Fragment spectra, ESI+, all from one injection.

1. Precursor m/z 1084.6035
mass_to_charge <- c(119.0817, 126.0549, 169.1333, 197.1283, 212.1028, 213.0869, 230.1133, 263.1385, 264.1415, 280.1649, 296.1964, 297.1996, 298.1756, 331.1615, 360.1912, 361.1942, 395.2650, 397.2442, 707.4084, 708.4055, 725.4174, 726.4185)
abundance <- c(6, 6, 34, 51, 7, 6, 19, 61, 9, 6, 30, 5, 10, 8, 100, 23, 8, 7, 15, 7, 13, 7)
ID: [M+H]+ of C52H81N11O14; a weak lead is CC(C)C(NC(=O)C(NC(=O)C1CCCN1C(=O)C(NC(=O)C(CCC(N)=O)NC(=O)C(N)C(C)O)C(C)O)C(C)C)C(=O)NC(C(=O)N1CCCC1C(=O)N1CCCC1C(=O)NC(Cc1ccccc1)C(=O)O)C(C)C or something close to it. Confidence 0.51. tR 126 s.
Peak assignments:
  119.0817 = C4H11N2O2+
  126.0549 = C6H8NO2+
  169.1333 = C9H17N2O+
  197.1283 = C10H17N2O2+
  212.1028 = C9H14N3O3+
  213.0869 = C9H13N2O4+
  230.1133 = C9H16N3O4+
  263.1385 = C14H19N2O3+
  280.1649 = C14H22N3O3+
  296.1964 = C15H26N3O3+
  298.1756 = C14H24N3O4+
  360.1912 = C19H26N3O4+
Structure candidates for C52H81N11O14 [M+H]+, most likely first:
  CC(C)C(NC(=O)C(NC(=O)C1CCCN1C(=O)C(NC(=O)C(CCC(N)=O)NC(=O)C(N)C(C)O)C(C)O)C(C)C)C(=O)NC(C(=O)N1CCCC1C(=O)N1CCCC1C(=O)NC(Cc1ccccc1)C(=O)O)C(C)C, p=0.35
  something else, p=0.65

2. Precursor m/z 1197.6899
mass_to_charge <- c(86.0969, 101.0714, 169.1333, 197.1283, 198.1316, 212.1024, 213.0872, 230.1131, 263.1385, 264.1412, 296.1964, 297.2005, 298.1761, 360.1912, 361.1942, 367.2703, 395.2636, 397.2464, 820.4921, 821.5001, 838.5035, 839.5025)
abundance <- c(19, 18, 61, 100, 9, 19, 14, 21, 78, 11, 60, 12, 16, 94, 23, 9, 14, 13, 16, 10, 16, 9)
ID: Fragments with one fitting formula: 169.1333 C9H17N2O+, 101.0714 C4H9N2O+, 86.0969 C5H12N+. Possible markers: 86.0969 (leucine or isoleucine immonium). No confident formula. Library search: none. tR 129 s.

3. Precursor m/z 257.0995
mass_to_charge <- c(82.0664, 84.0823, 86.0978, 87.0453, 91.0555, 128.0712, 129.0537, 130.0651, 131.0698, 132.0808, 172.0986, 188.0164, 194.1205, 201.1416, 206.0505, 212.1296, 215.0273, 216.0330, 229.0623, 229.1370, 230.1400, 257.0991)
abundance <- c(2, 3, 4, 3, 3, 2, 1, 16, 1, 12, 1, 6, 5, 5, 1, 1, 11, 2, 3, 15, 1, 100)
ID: Fragments with one fitting formula: 132.0808 C9H10N+, 130.0651 C9H8N+. Possible markers: 130.0651 (indole methylene). No confident formula. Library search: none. tR 128 s.

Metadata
Sample origin: Rothia sp.
Mass spectrometer: Q-Exactive
Preparation in this study: Methanol extracts of Rothia isolates analysed by non-targeted LC-MS/MS on a Q-Exactive.
Sample metadata: strain: isolate 4; extract: methanol
Project: Rothia Isolates
Tags: Metabolic profile, Rothia, Valinomycin, non-targeted LC-MS/MS
Repository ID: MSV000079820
